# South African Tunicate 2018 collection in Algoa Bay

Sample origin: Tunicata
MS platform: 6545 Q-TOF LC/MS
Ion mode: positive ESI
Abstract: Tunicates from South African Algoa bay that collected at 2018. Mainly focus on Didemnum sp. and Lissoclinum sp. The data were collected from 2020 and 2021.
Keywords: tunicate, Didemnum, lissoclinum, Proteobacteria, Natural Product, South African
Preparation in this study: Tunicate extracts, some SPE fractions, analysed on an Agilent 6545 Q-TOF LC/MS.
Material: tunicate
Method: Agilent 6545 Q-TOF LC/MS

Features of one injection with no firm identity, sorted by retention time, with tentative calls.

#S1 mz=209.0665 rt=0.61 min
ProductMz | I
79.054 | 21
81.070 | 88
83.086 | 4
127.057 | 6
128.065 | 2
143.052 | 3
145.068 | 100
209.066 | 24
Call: C8H17O2S2+; most likely C8H16O2S2 as [M+H]+. No structure assigned.
Peak formulas, by exact mass: 209.066 precursor; 145.068 C7H13OS+ (loss of CH4OS); 127.057 C7H11S+ (loss of CH6O2S); 83.086 C6H11+; 81.070 C6H9+; 79.054 C6H7+

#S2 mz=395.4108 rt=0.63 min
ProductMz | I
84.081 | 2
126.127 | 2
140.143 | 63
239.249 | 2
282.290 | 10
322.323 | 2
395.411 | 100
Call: Likely HALS: 61260-55-7, CC1(C)CC(NCCCCCCNC2CC(C)(C)NC(C)(C)C2)CC(C)(C)N1 (C24H50N4, [M+H]+).
Peak formulas, by exact mass: 395.411 precursor; 282.290 C17H36N3+; 140.143 C9H18N+ (piece *C1CC(C)(C)NC(C)(C)C1)
Candidates for C24H50N4 [M+H]+, with the chance of each: 74% HALS: 61260-55-7, CC1(C)CC(NCCCCCCNC2CC(C)(C)NC(C)(C)C2)CC(C)(C)N1; 5% CC1NC(C)(C)CC(NCCCCCCNC2CC(C)(C)NC(C)C2C)C1C; 21% other

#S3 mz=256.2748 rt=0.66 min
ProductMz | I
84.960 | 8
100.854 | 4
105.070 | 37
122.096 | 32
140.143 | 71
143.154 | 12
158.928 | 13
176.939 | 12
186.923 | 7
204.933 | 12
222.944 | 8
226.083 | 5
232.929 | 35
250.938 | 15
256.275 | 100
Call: C15H34N3+; most likely C15H33N3 as [M+H]+. No structure assigned.
Peak formulas, by exact mass: 256.275 precursor; 143.154 C8H19N2+; 140.143 C9H18N+; 122.096 C8H12N+; 105.070 C8H9+

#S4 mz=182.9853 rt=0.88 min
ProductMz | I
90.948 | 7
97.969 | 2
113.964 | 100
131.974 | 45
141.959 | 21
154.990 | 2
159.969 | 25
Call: Likely inorganic or metal-containing ion.

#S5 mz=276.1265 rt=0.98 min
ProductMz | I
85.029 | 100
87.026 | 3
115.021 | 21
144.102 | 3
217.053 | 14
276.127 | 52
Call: Ion formula probably C12H22NO4S+.
Peak formulas, by exact mass: 276.127 precursor; 217.053 C9H13O4S+ (loss of C3H9N); 115.021 C5H7OS+; 85.029 C4H5O2+

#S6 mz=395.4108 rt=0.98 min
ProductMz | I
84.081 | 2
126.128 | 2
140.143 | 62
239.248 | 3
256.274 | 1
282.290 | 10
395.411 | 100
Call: Likely HALS: 61260-55-7, CC1(C)CC(NCCCCCCNC2CC(C)(C)NC(C)(C)C2)CC(C)(C)N1 (C24H50N4, [M+H]+).
Peak formulas, by exact mass: 395.411 precursor; 282.290 C17H36N3+; 239.248 C15H31N2+ (piece *CCCCCCNC1CC(C)(C)NC(C)(C)C1); 140.143 C9H18N+ (piece *C1CC(C)(C)NC(C)(C)C1)
Candidates for C24H50N4 [M+H]+, with the chance of each: 74% HALS: 61260-55-7, CC1(C)CC(NCCCCCCNC2CC(C)(C)NC(C)(C)C2)CC(C)(C)N1; 5% CC1NC(C)(C)CC(NCCCCCCNC2CC(C)(C)NC(C)C2C)C1C; 21% other

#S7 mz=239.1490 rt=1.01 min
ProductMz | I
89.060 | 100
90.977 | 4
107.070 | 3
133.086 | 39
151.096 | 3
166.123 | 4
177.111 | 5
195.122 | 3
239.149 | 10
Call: Likely pentaethylene glycol, OCCOCCOCCOCCOCCO (C10H22O6, [M+H]+). Likely class: Organooxygen compounds.
Peak formulas, by exact mass: 239.149 precursor; 177.111 C8H17O4+ (piece *CCOCCOCCOCCO); 133.086 C6H13O3+ (piece *CCOCCOCCO); 89.060 C4H9O2+ (piece *CCOCCO)
Candidates for C10H22O6 [M+H]+, with the chance of each: 89% pentaethylene glycol, OCCOCCOCCOCCOCCO; 11% other

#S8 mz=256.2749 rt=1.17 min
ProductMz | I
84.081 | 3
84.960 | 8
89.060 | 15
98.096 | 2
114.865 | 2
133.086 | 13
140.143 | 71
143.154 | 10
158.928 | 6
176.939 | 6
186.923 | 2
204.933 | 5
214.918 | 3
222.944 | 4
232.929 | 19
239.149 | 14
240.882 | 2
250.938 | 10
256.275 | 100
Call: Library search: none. No formula scored well. Small ions: 143.154 C8H19N2+, 140.143 C9H18N+.

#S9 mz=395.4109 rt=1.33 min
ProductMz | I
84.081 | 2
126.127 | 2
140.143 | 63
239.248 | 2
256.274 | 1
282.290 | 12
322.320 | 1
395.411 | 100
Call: Likely HALS: 61260-55-7, CC1(C)CC(NCCCCCCNC2CC(C)(C)NC(C)(C)C2)CC(C)(C)N1 (C24H50N4, [M+H]+).
Peak formulas, by exact mass: 395.411 precursor; 282.290 C17H36N3+; 140.143 C9H18N+ (piece *C1CC(C)(C)NC(C)(C)C1)
Candidates for C24H50N4 [M+H]+, with the chance of each: 74% HALS: 61260-55-7, CC1(C)CC(NCCCCCCNC2CC(C)(C)NC(C)(C)C2)CC(C)(C)N1; 5% CC1NC(C)(C)CC(NCCCCCCNC2CC(C)(C)NC(C)C2C)C1C; 21% other

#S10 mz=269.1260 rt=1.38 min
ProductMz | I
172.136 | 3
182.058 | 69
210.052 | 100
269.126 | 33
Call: C14H18N2NaO2+; most likely C14H18N2O2 as [M+Na]+. No structure assigned.
Peak formulas, by exact mass: 269.126 precursor; 210.052 C11H9NNaO2+ (loss of C3H9N); 182.058 C10H9NNaO+ (loss of C4H9NO)
Candidates for C14H18N2O2 [M+Na]+, with the chance of each: 14% Quinterenol, CC(C)NCC(O)c1ccc(O)c2ncccc12; 86% other

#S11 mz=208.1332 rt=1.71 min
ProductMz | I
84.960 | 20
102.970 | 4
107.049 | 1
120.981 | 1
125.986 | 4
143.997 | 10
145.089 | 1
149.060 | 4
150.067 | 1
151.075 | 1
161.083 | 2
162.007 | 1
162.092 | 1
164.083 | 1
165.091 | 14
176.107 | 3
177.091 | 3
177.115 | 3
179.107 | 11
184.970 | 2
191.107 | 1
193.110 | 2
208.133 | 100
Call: The ion is C12H18NO2+. Likely class: Tetrahydroisoquinolines.
Peak formulas, by exact mass: 208.133 precursor; 193.110 C11H15NO2+•; 191.107 C12H15O2+ (loss of NH3); 179.107 C11H15O2+ (loss of CH3N); 177.091 C11H13O2+ (loss of CH5N); 176.107 C11H14NO+ (loss of CH4O); 165.091 C10H13O2+ (loss of C2H5N); 149.060 C9H9O2+ (loss of C3H9N)

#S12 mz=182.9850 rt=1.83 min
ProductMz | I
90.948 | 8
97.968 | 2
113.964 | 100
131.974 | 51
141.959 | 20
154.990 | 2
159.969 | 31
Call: Likely inorganic or metal-containing ion.

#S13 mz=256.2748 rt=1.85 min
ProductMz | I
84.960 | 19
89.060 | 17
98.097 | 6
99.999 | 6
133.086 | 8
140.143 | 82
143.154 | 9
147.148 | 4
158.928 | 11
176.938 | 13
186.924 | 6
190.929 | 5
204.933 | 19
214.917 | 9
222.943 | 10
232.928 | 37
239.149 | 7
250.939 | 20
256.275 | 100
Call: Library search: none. No formula scored well. Small ions: 143.154 C8H19N2+, 140.143 C9H18N+, 98.097 C6H12N+.

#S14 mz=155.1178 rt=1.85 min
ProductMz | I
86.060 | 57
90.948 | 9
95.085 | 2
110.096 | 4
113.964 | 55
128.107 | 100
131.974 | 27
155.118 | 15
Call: C8H15N2O+; most likely C8H14N2O as [M+H]+. No structure assigned.
Peak formulas, by exact mass: 155.118 precursor; 128.107 C7H14NO+ (loss of HCN); 110.096 C7H12N+ (loss of CH3NO); 86.060 C4H8NO+ (loss of C4H7N)
Candidates for C8H14N2O [M+H]+, with the chance of each: 14% 4-propan-2-ylmorpholine-3-carbonitrile, CC(C)N1CCOCC1C#N; 3% 2-methyl-2-morpholin-4-ylpropanenitrile, CC(C)(C#N)N1CCOCC1; 83% other

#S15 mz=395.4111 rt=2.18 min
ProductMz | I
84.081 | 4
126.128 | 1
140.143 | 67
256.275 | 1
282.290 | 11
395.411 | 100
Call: Likely HALS: 61260-55-7, CC1(C)CC(NCCCCCCNC2CC(C)(C)NC(C)(C)C2)CC(C)(C)N1 (C24H50N4, [M+H]+).
Peak formulas, by exact mass: 395.411 precursor; 282.290 C17H36N3+; 140.143 C9H18N+ (piece *C1CC(C)(C)NC(C)(C)C1); 84.081 C5H10N+ tetrahydropyridinium (piperidine type)
Candidates for C24H50N4 [M+H]+, with the chance of each: 74% HALS: 61260-55-7, CC1(C)CC(NCCCCCCNC2CC(C)(C)NC(C)(C)C2)CC(C)(C)N1; 5% CC1NC(C)(C)CC(NCCCCCCNC2CC(C)(C)NC(C)C2C)C1C; 21% other

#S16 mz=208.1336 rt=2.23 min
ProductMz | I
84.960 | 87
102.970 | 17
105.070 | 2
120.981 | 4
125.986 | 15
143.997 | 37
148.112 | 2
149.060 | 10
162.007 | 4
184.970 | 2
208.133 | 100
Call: Ion formula probably C12H18NO2+. Much of the strong signal is not assigned to this ion.

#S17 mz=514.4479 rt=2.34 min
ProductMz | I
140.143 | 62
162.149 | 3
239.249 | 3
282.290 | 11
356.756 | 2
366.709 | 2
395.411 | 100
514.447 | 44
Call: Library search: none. Ranked ion formulas (unconfirmed): C30H60NO5+, score 0.65. Small ions: 140.143 C9H18N+.

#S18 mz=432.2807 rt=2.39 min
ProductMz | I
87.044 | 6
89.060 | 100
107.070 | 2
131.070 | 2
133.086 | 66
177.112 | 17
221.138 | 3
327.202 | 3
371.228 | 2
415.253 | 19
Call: Likely Nonaethylene glycol, OCCOCCOCCOCCOCCOCCOCCOCCOCCO (C18H38O10, [M+NH4]+). Likely class: Organooxygen compounds.
Peak formulas, by exact mass: 415.253 C18H39O10+ (loss of NH3); 177.112 C8H17O4+ (piece *CCOCCOCCOCCO); 133.086 C6H13O3+ (piece *CCOCCOCCO); 89.060 C4H9O2+ (piece *CCOCCO); 87.044 C4H7O2+
Candidates for C18H38O10 [M+NH4]+, with the chance of each: 88% Nonaethylene glycol, OCCOCCOCCOCCOCCOCCOCCOCCOCCO; 12% other

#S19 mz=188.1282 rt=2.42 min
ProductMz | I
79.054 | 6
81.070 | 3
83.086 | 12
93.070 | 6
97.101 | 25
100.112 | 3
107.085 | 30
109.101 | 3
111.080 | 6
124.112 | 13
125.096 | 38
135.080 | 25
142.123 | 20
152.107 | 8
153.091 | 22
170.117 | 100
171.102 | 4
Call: Tentatively 9-amino-9-oxononanoic acid, NC(=O)CCCCCCCC(=O)O (C9H17NO3, [M+H]+). Likely class: Fatty Acyls.
Peak formulas, by exact mass: 171.102 C9H15O3+ (loss of NH3); 170.117 C9H16NO2+ (loss of H2O); 153.091 C9H13O2+ (loss of H2O + NH3); 152.107 C9H14NO+ (loss of 2 H2O); 142.123 C8H16NO+ (loss of CH2O2); 135.080 C9H11O+ (loss of 2 H2O + NH3); 125.096 C8H13O+ (loss of CH5NO2); 124.112 C8H14N+ (loss of CH2O2 + H2O); 111.080 C7H11O+ (loss of C2H7NO2); 107.085 C8H11+ (loss of CH7NO3); 97.101 C7H13+ (loss of C2H5NO3); 93.070 C7H9+ (loss of C2H9NO3); 83.086 C6H11+; 79.054 C6H7+
Candidates for C9H17NO3 [M+H]+, with the chance of each: 53% 9-amino-9-oxononanoic acid, NC(=O)CCCCCCCC(=O)O; 7% 8-amino-7-oxononanoic acid, CC(N)C(=O)CCCCCC(=O)O; 5% 8-amino-2-methyl-8-oxooctanoic acid, CC(CCCCCC(N)=O)C(=O)O; 35% other
